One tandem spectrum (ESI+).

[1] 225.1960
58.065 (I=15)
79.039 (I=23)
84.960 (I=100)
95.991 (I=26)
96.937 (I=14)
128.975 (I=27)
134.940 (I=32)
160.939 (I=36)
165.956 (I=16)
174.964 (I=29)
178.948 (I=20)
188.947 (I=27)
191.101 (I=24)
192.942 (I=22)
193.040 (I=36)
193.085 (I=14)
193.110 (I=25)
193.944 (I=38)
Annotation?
No formula scored well. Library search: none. Retention 615 s.

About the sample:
Mass spectrometer: 6545 Q-TOF LC/MS
Run type: blank
Data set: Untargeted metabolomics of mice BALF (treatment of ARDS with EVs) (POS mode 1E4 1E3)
